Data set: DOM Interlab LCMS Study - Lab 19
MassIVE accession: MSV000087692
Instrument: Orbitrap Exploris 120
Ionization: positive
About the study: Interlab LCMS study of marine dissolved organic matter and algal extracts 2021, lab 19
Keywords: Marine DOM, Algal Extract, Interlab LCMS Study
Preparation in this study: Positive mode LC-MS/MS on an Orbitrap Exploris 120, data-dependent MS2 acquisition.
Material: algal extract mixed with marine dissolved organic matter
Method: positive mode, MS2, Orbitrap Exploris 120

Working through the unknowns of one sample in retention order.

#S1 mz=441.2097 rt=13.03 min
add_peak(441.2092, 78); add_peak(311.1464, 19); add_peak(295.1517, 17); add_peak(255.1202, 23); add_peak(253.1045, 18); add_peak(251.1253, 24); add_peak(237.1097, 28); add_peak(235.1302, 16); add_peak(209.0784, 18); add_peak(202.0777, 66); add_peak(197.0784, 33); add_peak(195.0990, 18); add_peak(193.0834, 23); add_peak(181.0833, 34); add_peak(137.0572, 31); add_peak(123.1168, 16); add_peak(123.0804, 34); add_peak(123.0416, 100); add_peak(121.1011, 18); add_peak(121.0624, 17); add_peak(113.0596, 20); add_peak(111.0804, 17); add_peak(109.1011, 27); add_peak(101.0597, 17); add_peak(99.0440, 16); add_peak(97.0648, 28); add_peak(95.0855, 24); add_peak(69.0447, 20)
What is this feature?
C20H34NaO9+; most likely C20H34O9 as [M+Na]+. No structure assigned.
Peak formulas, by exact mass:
- 95.0855 = C7H11+
- 97.0648 = C6H9O+
- 99.0440 = C5H7O2+
- 101.0597 = C5H9O2+
- 109.1011 = C8H13+
- 111.0804 = C7H11O+
- 113.0596 = C6H9O2+
- 121.0624 = C6H10NaO+
- 123.0416 = C5H8NaO2+
- 123.1168 = C9H15+
- 137.0572 = C6H10NaO2+
- 181.0833 = C8H14NaO3+
- 193.0834 = C9H14NaO3+
- 195.0990 = C9H16NaO3+
- 197.0784 = C8H14NaO4+
- 209.0784 = C9H14NaO4+
- 235.1302 = C12H20NaO3+
- 237.1097 = C11H18NaO4+
- 251.1253 = C12H20NaO4+ (C8H14O5 lost)
- 253.1045 = C11H18NaO5+ (C9H16O4 lost)
- 255.1202 = C11H20NaO5+ (C9H14O4 lost)
- 295.1517 = C14H24NaO5+ (C6H10O4 lost)
- 311.1464 = C14H24NaO6+ (C6H10O3 lost)
- 441.2092 = C20H34NaO9+ precursor

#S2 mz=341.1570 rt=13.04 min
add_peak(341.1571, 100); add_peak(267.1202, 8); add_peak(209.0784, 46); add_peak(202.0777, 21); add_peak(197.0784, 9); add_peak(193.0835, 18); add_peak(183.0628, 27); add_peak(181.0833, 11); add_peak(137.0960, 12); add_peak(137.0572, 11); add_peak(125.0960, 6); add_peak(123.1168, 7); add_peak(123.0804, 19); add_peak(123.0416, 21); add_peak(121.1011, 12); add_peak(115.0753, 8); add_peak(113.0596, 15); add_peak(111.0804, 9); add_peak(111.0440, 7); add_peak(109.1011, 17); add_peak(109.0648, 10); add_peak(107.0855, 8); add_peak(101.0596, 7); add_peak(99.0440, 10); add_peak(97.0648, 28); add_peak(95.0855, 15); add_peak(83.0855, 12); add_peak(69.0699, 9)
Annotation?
C15H26NaO7+; most likely C15H26O7 as [M+Na]+. No structure assigned.
Peak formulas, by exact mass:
- 69.0699 = C5H9+
- 83.0855 = C6H11+
- 95.0855 = C7H11+
- 97.0648 = C6H9O+
- 99.0440 = C5H7O2+
- 101.0596 = C5H9O2+
- 107.0855 = C8H11+
- 109.0648 = C7H9O+
- 109.1011 = C8H13+
- 111.0440 = C6H7O2+
- 111.0804 = C7H11O+
- 113.0596 = C6H9O2+
- 115.0753 = C6H11O2+
- 123.0416 = C5H8NaO2+
- 123.1168 = C9H15+
- 125.0960 = C8H13O+
- 137.0572 = C6H10NaO2+
- 181.0833 = C8H14NaO3+ (C7H12O4 lost)
- 183.0628 = C7H12NaO4+ (C8H14O3 lost)
- 193.0835 = C9H14NaO3+ (C6H12O4 lost)
- 197.0784 = C8H14NaO4+ (C7H12O3 lost)
- 209.0784 = C9H14NaO4+ (C6H12O3 lost)
- 267.1202 = C12H20NaO5+ (C3H6O2 lost)
- 341.1571 = C15H26NaO7+ precursor

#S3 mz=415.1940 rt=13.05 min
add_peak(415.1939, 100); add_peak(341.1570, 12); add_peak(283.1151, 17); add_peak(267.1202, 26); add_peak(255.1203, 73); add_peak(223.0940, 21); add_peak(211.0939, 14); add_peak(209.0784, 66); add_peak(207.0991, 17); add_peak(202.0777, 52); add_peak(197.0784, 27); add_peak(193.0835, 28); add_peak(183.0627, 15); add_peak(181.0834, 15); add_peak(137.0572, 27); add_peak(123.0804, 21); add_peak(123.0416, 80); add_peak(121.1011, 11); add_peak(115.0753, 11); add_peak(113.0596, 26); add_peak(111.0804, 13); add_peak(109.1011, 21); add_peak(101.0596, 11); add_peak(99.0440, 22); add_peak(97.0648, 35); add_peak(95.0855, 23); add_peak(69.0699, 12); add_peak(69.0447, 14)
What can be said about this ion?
C18H32NaO9+; most likely C18H32O9 as [M+Na]+. No structure assigned.
Peak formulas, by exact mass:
- 69.0699 = C5H9+
- 95.0855 = C7H11+
- 97.0648 = C6H9O+
- 99.0440 = C5H7O2+
- 101.0596 = C5H9O2+
- 109.1011 = C8H13+
- 111.0804 = C7H11O+
- 113.0596 = C6H9O2+
- 115.0753 = C6H11O2+
- 123.0416 = C5H8NaO2+
- 137.0572 = C6H10NaO2+
- 181.0834 = C8H14NaO3+
- 183.0627 = C7H12NaO4+
- 193.0835 = C9H14NaO3+
- 197.0784 = C8H14NaO4+
- 207.0991 = C10H16NaO3+
- 209.0784 = C9H14NaO4+
- 211.0939 = C9H16NaO4+
- 223.0940 = C10H16NaO4+ (C8H16O5 lost)
- 255.1203 = C11H20NaO5+ (C7H12O4 lost)
- 267.1202 = C12H20NaO5+ (C6H12O4 lost)
- 283.1151 = C12H20NaO6+ (C6H12O3 lost)
- 341.1570 = C15H26NaO7+ (C3H6O2 lost)
- 415.1939 = C18H32NaO9+ precursor

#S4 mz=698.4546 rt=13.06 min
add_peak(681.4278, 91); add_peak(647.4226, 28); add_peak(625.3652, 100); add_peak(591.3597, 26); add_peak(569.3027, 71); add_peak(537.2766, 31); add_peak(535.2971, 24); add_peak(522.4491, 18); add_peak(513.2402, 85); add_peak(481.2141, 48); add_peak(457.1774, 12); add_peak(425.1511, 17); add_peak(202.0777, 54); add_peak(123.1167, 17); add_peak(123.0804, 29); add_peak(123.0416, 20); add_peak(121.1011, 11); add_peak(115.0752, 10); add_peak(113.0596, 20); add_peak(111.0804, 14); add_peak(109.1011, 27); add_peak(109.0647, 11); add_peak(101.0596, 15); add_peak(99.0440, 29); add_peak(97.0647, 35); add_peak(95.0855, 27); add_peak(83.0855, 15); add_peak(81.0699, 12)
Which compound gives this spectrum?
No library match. No formula scored well. Precursor loses NH3 to 681.4278. By mass alone: 123.1167 C9H15+, 115.0752 C6H11O2+, 113.0596 C6H9O2+, 111.0804 C7H11O+, 109.1011 C8H13+, 109.0647 C7H9O+, 101.0596 C5H9O2+, 99.0440 C5H7O2+, 97.0647 C6H9O+, 95.0855 C7H11+, 83.0855 C6H11+, 81.0699 C6H9+.

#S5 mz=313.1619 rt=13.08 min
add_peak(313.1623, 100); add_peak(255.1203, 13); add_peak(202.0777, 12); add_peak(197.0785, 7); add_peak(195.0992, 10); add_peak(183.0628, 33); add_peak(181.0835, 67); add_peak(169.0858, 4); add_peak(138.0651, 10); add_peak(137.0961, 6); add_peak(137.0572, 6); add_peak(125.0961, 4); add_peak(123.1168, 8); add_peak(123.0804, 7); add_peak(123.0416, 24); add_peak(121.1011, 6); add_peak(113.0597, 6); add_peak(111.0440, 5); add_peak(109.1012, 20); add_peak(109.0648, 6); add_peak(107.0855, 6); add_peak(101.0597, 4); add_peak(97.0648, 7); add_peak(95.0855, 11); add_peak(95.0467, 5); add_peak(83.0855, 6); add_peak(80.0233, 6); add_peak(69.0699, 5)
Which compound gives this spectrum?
C14H26NaO6+; most likely C14H26O6 as [M+Na]+. No structure assigned.
Peak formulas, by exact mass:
- 69.0699 = C5H9+
- 83.0855 = C6H11+
- 95.0467 = C4H8NaO+
- 95.0855 = C7H11+
- 97.0648 = C6H9O+
- 101.0597 = C5H9O2+
- 107.0855 = C8H11+
- 109.0648 = C7H9O+
- 109.1012 = C8H13+
- 111.0440 = C6H7O2+
- 113.0597 = C6H9O2+
- 123.0416 = C5H8NaO2+ (C9H18O4 lost)
- 123.1168 = C9H15+ (C5H11NaO6 lost)
- 125.0961 = C8H13O+ (C6H13NaO5 lost)
- 137.0572 = C6H10NaO2+ (C8H16O4 lost)
- 169.0858 = C9H13O3+ (C5H13NaO3 lost)
- 181.0835 = C8H14NaO3+ (C6H12O3 lost)
- 183.0628 = C7H12NaO4+ (C7H14O2 lost)
- 195.0992 = C9H16NaO3+ (C5H10O3 lost)
- 197.0785 = C8H14NaO4+ (C6H12O2 lost)
- 255.1203 = C11H20NaO5+ (C3H6O lost)
- 313.1623 = C14H26NaO6+ precursor

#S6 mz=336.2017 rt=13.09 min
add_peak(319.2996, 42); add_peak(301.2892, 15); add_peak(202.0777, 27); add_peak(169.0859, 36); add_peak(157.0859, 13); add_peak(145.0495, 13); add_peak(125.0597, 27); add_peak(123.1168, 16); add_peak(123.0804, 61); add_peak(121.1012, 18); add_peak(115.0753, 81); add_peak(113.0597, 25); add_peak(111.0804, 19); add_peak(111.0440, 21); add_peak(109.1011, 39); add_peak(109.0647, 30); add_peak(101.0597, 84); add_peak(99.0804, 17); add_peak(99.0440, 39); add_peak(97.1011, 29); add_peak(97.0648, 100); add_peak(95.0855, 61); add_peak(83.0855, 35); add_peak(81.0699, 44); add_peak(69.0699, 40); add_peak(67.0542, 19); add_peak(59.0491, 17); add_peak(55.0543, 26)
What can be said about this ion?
C15H30NO7+; most likely C15H26O7 as [M+NH4]+. No structure assigned.
Peak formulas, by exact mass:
- 55.0543 = C4H7+
- 59.0491 = C3H7O+
- 67.0542 = C5H7+
- 69.0699 = C5H9+
- 81.0699 = C6H9+
- 83.0855 = C6H11+
- 95.0855 = C7H11+
- 97.0648 = C6H9O+
- 97.1011 = C7H13+
- 99.0440 = C5H7O2+
- 99.0804 = C6H11O+
- 101.0597 = C5H9O2+
- 109.0647 = C7H9O+
- 109.1011 = C8H13+
- 111.0440 = C6H7O2+
- 111.0804 = C7H11O+
- 113.0597 = C6H9O2+
- 115.0753 = C6H11O2+
- 123.1168 = C9H15+
- 125.0597 = C7H9O2+
- 145.0495 = C6H9O4+ (C9H21NO3 lost)
- 157.0859 = C8H13O3+ (C7H17NO4 lost)
- 169.0859 = C9H13O3+ (C6H17NO4 lost)

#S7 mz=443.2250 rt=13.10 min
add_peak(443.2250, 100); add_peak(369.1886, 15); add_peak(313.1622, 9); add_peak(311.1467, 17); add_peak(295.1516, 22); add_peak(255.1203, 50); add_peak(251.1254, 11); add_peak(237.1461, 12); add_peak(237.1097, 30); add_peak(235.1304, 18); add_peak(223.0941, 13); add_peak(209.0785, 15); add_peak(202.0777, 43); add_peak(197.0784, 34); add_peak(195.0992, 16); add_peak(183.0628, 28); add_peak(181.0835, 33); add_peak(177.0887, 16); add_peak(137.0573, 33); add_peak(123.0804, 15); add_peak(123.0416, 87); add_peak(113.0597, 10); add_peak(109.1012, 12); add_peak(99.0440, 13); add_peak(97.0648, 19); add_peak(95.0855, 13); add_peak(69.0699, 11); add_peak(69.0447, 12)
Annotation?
C20H36NaO9+; most likely C20H36O9 as [M+Na]+. No structure assigned.
Peak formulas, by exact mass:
- 69.0699 = C5H9+
- 95.0855 = C7H11+
- 97.0648 = C6H9O+
- 99.0440 = C5H7O2+
- 109.1012 = C8H13+
- 113.0597 = C6H9O2+
- 123.0416 = C5H8NaO2+
- 137.0573 = C6H10NaO2+
- 177.0887 = C9H14NaO2+
- 181.0835 = C8H14NaO3+
- 183.0628 = C7H12NaO4+
- 195.0992 = C9H16NaO3+
- 197.0784 = C8H14NaO4+
- 209.0785 = C9H14NaO4+
- 223.0941 = C10H16NaO4+
- 235.1304 = C12H20NaO3+
- 237.1097 = C11H18NaO4+
- 237.1461 = C12H22NaO3+
- 251.1254 = C12H20NaO4+ (C8H16O5 lost)
- 255.1203 = C11H20NaO5+ (C9H16O4 lost)
- 295.1516 = C14H24NaO5+ (C6H12O4 lost)
- 311.1467 = C14H24NaO6+ (C6H12O3 lost)
- 313.1622 = C14H26NaO6+ (C6H10O3 lost)
- 369.1886 = C17H30NaO7+ (C3H6O2 lost)
- 443.2250 = C20H36NaO9+ precursor

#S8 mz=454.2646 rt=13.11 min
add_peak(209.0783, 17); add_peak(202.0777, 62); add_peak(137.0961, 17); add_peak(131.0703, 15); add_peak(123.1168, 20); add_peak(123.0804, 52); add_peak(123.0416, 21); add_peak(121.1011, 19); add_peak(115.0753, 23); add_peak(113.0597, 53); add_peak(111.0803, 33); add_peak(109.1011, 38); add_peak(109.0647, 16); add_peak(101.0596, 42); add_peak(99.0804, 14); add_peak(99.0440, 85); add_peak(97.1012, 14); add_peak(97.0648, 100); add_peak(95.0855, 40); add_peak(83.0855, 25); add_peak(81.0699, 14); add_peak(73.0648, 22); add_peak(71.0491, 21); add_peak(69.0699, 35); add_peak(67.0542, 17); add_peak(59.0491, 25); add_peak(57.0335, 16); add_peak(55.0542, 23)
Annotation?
C20H40NO10+; most likely C20H36O10 as [M+NH4]+. No structure assigned.
Peak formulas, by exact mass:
- 55.0542 = C4H7+
- 57.0335 = C3H5O+
- 59.0491 = C3H7O+
- 67.0542 = C5H7+
- 69.0699 = C5H9+
- 71.0491 = C4H7O+
- 73.0648 = C4H9O+
- 81.0699 = C6H9+
- 83.0855 = C6H11+
- 95.0855 = C7H11+
- 97.0648 = C6H9O+
- 97.1012 = C7H13+
- 99.0440 = C5H7O2+
- 99.0804 = C6H11O+
- 101.0596 = C5H9O2+
- 109.0647 = C7H9O+
- 109.1011 = C8H13+
- 111.0803 = C7H11O+
- 113.0597 = C6H9O2+
- 115.0753 = C6H11O2+
- 123.1168 = C9H15+
- 131.0703 = C6H11O3+

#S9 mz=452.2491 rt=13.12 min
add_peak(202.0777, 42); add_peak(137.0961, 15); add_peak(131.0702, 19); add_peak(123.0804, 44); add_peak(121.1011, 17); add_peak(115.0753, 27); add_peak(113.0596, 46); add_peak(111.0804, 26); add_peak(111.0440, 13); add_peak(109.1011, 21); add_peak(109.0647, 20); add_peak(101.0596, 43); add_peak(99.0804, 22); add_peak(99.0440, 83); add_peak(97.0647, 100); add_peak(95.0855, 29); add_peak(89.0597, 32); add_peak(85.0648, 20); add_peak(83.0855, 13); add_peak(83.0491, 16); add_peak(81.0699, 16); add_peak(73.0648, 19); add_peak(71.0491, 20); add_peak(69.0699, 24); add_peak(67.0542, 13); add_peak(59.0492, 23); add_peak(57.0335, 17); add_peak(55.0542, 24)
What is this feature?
Ion formula probably C20H38NO10+. This ion alone may not settle the call.
Peak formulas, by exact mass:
- 55.0542 = C4H7+
- 57.0335 = C3H5O+
- 59.0492 = C3H7O+
- 67.0542 = C5H7+
- 69.0699 = C5H9+
- 71.0491 = C4H7O+
- 73.0648 = C4H9O+
- 81.0699 = C6H9+
- 83.0491 = C5H7O+
- 83.0855 = C6H11+
- 85.0648 = C5H9O+
- 89.0597 = C4H9O2+
- 95.0855 = C7H11+
- 97.0647 = C6H9O+
- 99.0440 = C5H7O2+
- 99.0804 = C6H11O+
- 101.0596 = C5H9O2+
- 109.0647 = C7H9O+
- 109.1011 = C8H13+
- 111.0440 = C6H7O2+
- 111.0804 = C7H11O+
- 113.0596 = C6H9O2+
- 115.0753 = C6H11O2+
- 131.0702 = C6H11O3+

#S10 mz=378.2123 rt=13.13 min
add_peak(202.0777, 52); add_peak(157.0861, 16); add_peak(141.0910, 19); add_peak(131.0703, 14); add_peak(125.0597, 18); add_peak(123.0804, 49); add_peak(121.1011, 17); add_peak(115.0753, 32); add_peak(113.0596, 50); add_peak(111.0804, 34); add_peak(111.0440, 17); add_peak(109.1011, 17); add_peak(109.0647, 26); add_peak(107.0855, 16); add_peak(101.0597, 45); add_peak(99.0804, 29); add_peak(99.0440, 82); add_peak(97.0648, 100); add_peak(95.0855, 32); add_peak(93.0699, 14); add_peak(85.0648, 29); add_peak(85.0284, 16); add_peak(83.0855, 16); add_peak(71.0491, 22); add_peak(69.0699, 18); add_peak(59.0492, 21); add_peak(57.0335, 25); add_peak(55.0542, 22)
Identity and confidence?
C17H32NO8+; most likely C17H28O8 as [M+NH4]+. No structure assigned.
Peak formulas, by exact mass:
- 55.0542 = C4H7+
- 57.0335 = C3H5O+
- 59.0492 = C3H7O+
- 69.0699 = C5H9+
- 71.0491 = C4H7O+
- 83.0855 = C6H11+
- 85.0284 = C4H5O2+
- 85.0648 = C5H9O+
- 93.0699 = C7H9+
- 95.0855 = C7H11+
- 97.0648 = C6H9O+
- 99.0440 = C5H7O2+
- 99.0804 = C6H11O+
- 101.0597 = C5H9O2+
- 107.0855 = C8H11+
- 109.0647 = C7H9O+
- 109.1011 = C8H13+
- 111.0440 = C6H7O2+
- 111.0804 = C7H11O+
- 113.0596 = C6H9O2+
- 115.0753 = C6H11O2+
- 125.0597 = C7H9O2+
- 131.0703 = C6H11O3+
- 141.0910 = C8H13O2+
- 157.0861 = C8H13O3+
Ranked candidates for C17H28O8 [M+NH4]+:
- C(OCC(COCC1CO1)(COCC1CO1)COCC1CO1)C1CO1, p=13%
- none of these, p=87%

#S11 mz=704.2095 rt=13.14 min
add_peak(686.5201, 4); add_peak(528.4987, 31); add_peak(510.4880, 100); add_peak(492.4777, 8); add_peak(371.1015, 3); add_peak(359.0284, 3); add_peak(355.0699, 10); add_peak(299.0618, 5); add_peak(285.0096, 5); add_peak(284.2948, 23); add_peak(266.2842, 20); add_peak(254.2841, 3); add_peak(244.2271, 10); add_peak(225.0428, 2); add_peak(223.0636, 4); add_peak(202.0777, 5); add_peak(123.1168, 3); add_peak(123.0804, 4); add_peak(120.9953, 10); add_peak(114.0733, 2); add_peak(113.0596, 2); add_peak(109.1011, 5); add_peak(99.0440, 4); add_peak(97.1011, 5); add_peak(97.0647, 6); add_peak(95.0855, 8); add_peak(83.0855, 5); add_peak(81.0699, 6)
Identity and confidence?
Reads as siloxane background ion. This scan alone may not settle the call.

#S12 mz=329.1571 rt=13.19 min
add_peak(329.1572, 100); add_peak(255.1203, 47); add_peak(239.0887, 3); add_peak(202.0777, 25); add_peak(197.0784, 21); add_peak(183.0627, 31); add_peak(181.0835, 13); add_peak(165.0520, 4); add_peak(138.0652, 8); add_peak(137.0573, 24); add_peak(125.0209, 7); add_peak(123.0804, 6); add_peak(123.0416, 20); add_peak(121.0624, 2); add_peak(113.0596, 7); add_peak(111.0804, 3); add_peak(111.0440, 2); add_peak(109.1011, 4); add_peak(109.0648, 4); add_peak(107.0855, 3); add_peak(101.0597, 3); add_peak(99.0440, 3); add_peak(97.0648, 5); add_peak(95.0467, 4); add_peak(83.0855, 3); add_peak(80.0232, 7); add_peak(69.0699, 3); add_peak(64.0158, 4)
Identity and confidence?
C14H26NaO7+; most likely C14H26O7 as [M+Na]+. No structure assigned.
Peak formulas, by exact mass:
- 69.0699 = C5H9+
- 83.0855 = C6H11+
- 95.0467 = C4H8NaO+
- 97.0648 = C6H9O+
- 99.0440 = C5H7O2+
- 101.0597 = C5H9O2+
- 107.0855 = C8H11+
- 109.0648 = C7H9O+
- 109.1011 = C8H13+
- 111.0440 = C6H7O2+
- 111.0804 = C7H11O+
- 113.0596 = C6H9O2+
- 121.0624 = C6H10NaO+
- 123.0416 = C5H8NaO2+
- 125.0209 = C4H6NaO3+
- 137.0573 = C6H10NaO2+ (C8H16O5 lost)
- 165.0520 = C7H10NaO3+ (C7H16O4 lost)
- 181.0835 = C8H14NaO3+ (C6H12O4 lost)
- 183.0627 = C7H12NaO4+ (C7H14O3 lost)
- 197.0784 = C8H14NaO4+ (C6H12O3 lost)
- 239.0887 = C10H16NaO5+ (C4H10O2 lost)
- 255.1203 = C11H20NaO5+ (C3H6O2 lost)
- 329.1572 = C14H26NaO7+ precursor

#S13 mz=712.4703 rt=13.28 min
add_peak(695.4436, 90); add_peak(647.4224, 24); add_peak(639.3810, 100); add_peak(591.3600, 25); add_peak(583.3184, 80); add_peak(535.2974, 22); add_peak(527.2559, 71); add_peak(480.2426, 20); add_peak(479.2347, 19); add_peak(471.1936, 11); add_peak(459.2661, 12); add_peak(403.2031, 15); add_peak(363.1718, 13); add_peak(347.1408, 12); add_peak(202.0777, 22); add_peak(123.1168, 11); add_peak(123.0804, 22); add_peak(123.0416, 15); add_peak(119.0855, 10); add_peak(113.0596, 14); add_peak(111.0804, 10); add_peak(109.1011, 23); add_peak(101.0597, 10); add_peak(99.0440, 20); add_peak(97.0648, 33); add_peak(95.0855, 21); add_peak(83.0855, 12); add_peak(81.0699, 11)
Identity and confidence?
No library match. No formula scored well. Precursor loses NH3 to 695.4436. By mass alone: 123.1168 C9H15+, 119.0855 C9H11+, 113.0596 C6H9O2+, 111.0804 C7H11O+, 109.1011 C8H13+, 101.0597 C5H9O2+, 99.0440 C5H7O2+, 97.0648 C6H9O+, 95.0855 C7H11+, 83.0855 C6H11+, 81.0699 C6H9+.

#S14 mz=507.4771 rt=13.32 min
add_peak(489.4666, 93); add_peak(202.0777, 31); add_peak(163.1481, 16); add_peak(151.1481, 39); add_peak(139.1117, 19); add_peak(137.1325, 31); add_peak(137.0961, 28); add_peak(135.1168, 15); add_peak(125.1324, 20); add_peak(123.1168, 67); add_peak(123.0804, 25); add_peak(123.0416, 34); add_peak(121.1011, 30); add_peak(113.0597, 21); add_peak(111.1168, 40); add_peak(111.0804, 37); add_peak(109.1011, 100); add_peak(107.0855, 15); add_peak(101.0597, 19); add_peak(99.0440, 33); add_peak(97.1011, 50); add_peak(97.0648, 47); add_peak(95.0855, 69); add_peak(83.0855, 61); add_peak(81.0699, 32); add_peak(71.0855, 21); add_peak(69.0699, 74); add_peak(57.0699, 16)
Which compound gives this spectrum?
The ion is C33H63O3+. This scan alone may not settle the call.
Peak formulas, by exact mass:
- 57.0699 = C4H9+
- 69.0699 = C5H9+
- 71.0855 = C5H11+
- 81.0699 = C6H9+
- 83.0855 = C6H11+
- 95.0855 = C7H11+
- 97.0648 = C6H9O+
- 97.1011 = C7H13+
- 99.0440 = C5H7O2+
- 101.0597 = C5H9O2+
- 107.0855 = C8H11+
- 109.1011 = C8H13+
- 111.0804 = C7H11O+
- 111.1168 = C8H15+
- 113.0597 = C6H9O2+
- 123.1168 = C9H15+
- 125.1324 = C9H17+
- 135.1168 = C10H15+
- 137.1325 = C10H17+
- 139.1117 = C9H15O+
- 151.1481 = C11H19+
- 163.1481 = C12H19+
- 489.4666 = C33H61O2+ (H2O lost)

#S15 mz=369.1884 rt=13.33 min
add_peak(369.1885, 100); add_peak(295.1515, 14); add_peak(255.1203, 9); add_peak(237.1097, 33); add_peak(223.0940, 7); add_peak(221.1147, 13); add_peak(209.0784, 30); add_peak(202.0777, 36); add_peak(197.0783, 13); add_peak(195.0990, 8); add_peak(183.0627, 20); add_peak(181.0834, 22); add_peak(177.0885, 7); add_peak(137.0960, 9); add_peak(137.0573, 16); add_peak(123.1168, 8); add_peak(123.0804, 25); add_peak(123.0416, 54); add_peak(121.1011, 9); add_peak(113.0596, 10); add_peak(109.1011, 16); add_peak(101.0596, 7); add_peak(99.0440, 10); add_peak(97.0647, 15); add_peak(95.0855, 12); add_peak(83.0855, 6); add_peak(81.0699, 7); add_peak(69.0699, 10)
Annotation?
C17H30NaO7+; most likely C17H30O7 as [M+Na]+. No structure assigned. This scan alone may not settle the call.
Peak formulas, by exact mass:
- 69.0699 = C5H9+
- 81.0699 = C6H9+
- 83.0855 = C6H11+
- 95.0855 = C7H11+
- 97.0647 = C6H9O+
- 99.0440 = C5H7O2+
- 101.0596 = C5H9O2+
- 109.1011 = C8H13+
- 113.0596 = C6H9O2+
- 123.0416 = C5H8NaO2+
- 123.1168 = C9H15+
- 137.0573 = C6H10NaO2+
- 177.0885 = C9H14NaO2+ (C8H16O5 lost)
- 181.0834 = C8H14NaO3+ (C9H16O4 lost)
- 183.0627 = C7H12NaO4+ (C10H18O3 lost)
- 195.0990 = C9H16NaO3+ (C8H14O4 lost)
- 197.0783 = C8H14NaO4+ (C9H16O3 lost)
- 209.0784 = C9H14NaO4+ (C8H16O3 lost)
- 221.1147 = C11H18NaO3+ (C6H12O4 lost)
- 223.0940 = C10H16NaO4+ (C7H14O3 lost)
- 237.1097 = C11H18NaO4+ (C6H12O3 lost)
- 255.1203 = C11H20NaO5+ (C6H10O2 lost)
- 295.1515 = C14H24NaO5+ (C3H6O2 lost)
- 369.1885 = C17H30NaO7+ precursor
